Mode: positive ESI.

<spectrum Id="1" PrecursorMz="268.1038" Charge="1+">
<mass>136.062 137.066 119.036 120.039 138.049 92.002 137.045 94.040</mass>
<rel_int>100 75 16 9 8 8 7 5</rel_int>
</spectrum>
[M+H]+ of C10H13N5O4; best candidate, uncertain: Adenosine, Nc1ncnc2c1ncn2C1OC(CO)C(O)C1O. Estimated probability 0.62. Retention 4.3 min. Collision energy 53.
Possible structures for C10H13N5O4 [M+H]+ (probability): Adenosine, Nc1ncnc2c1ncn2C1OC(CO)C(O)C1O 0.62 | Nc1ncnc2c1ncn2C(CO)OC(C=O)CO 0.09 | something else 0.29
Annotated peaks: 94.040 C4H4N3+ | 119.036 C5H3N4+ | 136.062 C5H6N5+ | 137.045 C5H5N4O+

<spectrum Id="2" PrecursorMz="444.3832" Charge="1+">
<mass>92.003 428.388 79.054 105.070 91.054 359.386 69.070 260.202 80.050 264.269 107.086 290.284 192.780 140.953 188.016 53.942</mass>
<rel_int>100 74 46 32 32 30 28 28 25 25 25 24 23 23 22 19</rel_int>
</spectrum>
Tentative composition C29H50NO2+. This scan alone may not settle the call. Retention 4.3 min. Collision energy 53.

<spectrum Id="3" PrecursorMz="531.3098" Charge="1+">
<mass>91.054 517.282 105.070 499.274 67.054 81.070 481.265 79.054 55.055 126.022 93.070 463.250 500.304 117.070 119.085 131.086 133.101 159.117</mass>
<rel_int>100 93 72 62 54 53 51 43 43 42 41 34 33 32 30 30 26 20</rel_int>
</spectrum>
Tentative composition C26H47N2O7S+. This ion alone may not settle the call. Estimated probability 0.65. Retention 4.3 min. Collision energy 53.
Annotated peaks: 55.055 C4H7+ | 67.054 C5H7+ | 79.054 C6H7+ | 81.070 C6H9+ | 91.054 C7H7+ | 93.070 C7H9+ | 105.070 C8H9+ | 117.070 C9H9+ | 119.085 C9H11+ | 126.022 C2H8NO3S+ | 131.086 C10H11+ | 133.101 C10H13+ | 159.117 C12H15+

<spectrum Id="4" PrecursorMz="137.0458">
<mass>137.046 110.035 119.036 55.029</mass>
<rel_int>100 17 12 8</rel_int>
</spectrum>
Tentatively Allopurinol, Oc1ncnc2n[nH]cc12 or a related isomer (C5H4N4O, [M+H]+). Estimated probability 0.52. Retention 4.3 min. Collision energy 53.
Possible structures for C5H4N4O [M+H]+ (probability): Allopurinol, Oc1ncnc2n[nH]cc12 0.48 | 3H-[1,2,4]triazolo[1,5-c]pyrimidin-7-one, O=c1cc2nc[nH]n2cn1 0.04 | [1,2]oxazolo[5,4-d]pyrimidin-4-amine, Nc1ncnc2oncc12 0.03 | something else 0.45
Annotated peaks: 55.029 C2H3N2+ | 110.035 C4H4N3O+ | 119.036 C5H3N4+ | 137.046 precursor

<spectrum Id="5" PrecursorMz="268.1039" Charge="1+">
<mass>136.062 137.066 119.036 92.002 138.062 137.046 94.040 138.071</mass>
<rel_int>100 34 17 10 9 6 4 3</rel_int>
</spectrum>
[M+H]+ of C10H13N5O4; best candidate, uncertain: Adenosine, Nc1ncnc2c1ncn2C1OC(CO)C(O)C1O. Estimated probability 0.61. Retention 4.4 min. Collision energy 53.
Possible structures for C10H13N5O4 [M+H]+ (probability): Adenosine, Nc1ncnc2c1ncn2C1OC(CO)C(O)C1O 0.61 | Nc1ncnc2c1ncn2C(CO)OC(C=O)CO 0.09 | something else 0.30
Annotated peaks: 119.036 C5H3N4+ | 136.062 C5H6N5+ | 137.046 C5H5N4O+

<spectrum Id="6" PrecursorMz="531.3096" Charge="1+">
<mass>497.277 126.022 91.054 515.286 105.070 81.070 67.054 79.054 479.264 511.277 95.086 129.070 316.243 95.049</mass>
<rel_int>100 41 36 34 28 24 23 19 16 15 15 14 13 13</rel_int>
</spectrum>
Tentative composition C26H47N2O7S+. This ion alone may not settle the call. Estimated probability 0.51. Retention 4.4 min. Collision energy 53.
Annotated peaks: 67.054 C5H7+ | 79.054 C6H7+ | 81.070 C6H9+ | 91.054 C7H7+ | 95.049 C6H7O+ | 95.086 C7H11+ | 105.070 C8H9+ | 126.022 C2H8NO3S+ | 129.070 C10H9+

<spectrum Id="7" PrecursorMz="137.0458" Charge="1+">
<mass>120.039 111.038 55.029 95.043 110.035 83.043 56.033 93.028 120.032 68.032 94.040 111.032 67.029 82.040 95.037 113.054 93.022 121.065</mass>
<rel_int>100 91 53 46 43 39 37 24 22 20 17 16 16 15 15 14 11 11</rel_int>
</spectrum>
Likely formula C5H4N4O ([M+H]+, ion C5H5N4O+). Much of the strong signal is not assigned to this ion. Retention 4.4 min. Collision energy 53.

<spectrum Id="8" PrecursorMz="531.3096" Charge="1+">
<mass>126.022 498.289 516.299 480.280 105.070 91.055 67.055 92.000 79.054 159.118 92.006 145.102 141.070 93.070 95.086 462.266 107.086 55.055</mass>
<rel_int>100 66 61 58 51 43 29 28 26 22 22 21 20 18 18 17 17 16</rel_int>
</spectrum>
By mass alone: 141.070 C11H9+, 107.086 C8H11+, 105.070 C8H9+, 95.086 C7H11+, 93.070 C7H9+, 91.055 C7H7+, 79.054 C6H7+, 67.055 C5H7+. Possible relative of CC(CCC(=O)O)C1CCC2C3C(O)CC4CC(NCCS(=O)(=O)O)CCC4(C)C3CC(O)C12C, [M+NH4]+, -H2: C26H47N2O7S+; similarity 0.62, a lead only. Retention 4.4 min. Collision energy 53.

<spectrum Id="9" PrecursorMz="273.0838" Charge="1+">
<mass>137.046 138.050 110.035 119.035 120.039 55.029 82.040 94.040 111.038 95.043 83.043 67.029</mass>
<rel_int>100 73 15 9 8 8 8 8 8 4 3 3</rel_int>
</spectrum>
Tentative composition C10H9N8O2+. Estimated probability 0.55. Retention 4.5 min. Collision energy 53.
Annotated peaks: 55.029 C2H3N2+ | 82.040 C3H4N3+ | 94.040 C4H4N3+ | 110.035 C4H4N3O+ | 119.035 C5H3N4+ | 137.046 C5H5N4O+

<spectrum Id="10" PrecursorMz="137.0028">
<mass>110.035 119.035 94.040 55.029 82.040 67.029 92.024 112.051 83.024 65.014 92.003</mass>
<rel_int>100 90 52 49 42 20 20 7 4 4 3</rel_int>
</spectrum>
By mass alone: 92.024 C4H2N3+, 55.029 C2H3N2+. The spectrum may be mixed. Retention 4.5 min. Collision energy 53.

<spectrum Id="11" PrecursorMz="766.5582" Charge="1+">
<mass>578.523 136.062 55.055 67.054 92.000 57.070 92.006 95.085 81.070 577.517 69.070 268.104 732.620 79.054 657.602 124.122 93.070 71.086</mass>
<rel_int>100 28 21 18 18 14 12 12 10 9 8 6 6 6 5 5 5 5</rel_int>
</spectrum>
The ion is C40H81NO10P+. This scan alone may not settle the call. Retention 4.5 min. Collision energy 53.

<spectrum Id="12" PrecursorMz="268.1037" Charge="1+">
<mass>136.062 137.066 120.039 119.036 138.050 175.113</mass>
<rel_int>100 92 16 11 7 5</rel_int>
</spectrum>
Likely Adenosine, Nc1ncnc2c1ncn2C1OC(CO)C(O)C1O (C10H13N5O4, [M+H]+). This scan alone may not settle the call. Estimated probability 0.85. Retention 4.6 min. Collision energy 53.
Possible structures for C10H13N5O4 [M+H]+ (probability): Adenosine, Nc1ncnc2c1ncn2C1OC(CO)C(O)C1O 0.85 | something else 0.15
Annotated peaks: 119.036 C5H3N4+ | 136.062 C5H6N5+ protonated adenine

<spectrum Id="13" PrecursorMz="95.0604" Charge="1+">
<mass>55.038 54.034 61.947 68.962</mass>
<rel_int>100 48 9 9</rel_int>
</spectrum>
Tentative composition C5H7N2+. Possibly formed in the source. Much of the strong signal is not assigned to this ion. Retention 4.6 min. Collision energy 53.

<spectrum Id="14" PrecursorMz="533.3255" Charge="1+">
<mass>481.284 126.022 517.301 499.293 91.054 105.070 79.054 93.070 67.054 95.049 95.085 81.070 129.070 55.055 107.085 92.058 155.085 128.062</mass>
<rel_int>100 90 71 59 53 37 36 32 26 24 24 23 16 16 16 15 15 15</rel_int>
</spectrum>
Tentative composition C26H49N2O7S+. Estimated probability 0.71. Retention 4.8 min. Collision energy 53.
Annotated peaks: 55.055 C4H7+ | 67.054 C5H7+ | 79.054 C6H7+ | 81.070 C6H9+ | 91.054 C7H7+ | 93.070 C7H9+ | 95.049 C6H7O+ | 95.085 C7H11+ | 105.070 C8H9+ | 107.085 C8H11+ | 126.022 C2H8NO3S+ | 128.062 C10H8+• | 129.070 C10H9+ | 155.085 C12H11+

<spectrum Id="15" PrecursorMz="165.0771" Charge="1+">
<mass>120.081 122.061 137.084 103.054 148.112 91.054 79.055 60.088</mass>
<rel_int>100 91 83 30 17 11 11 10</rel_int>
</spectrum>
The ion is C7H9N4O+. This scan alone may not settle the call. Retention 4.8 min. Collision energy 53.

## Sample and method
Organism or sample type: Mus musculus
Mass spectrometer: Thermo Q Exactive Orbitrap
Time: 4 h after injection
Treatment: intracerebroventricular leptin
Dose: 3 µg per mouse
Material: duodenum intestinal content
This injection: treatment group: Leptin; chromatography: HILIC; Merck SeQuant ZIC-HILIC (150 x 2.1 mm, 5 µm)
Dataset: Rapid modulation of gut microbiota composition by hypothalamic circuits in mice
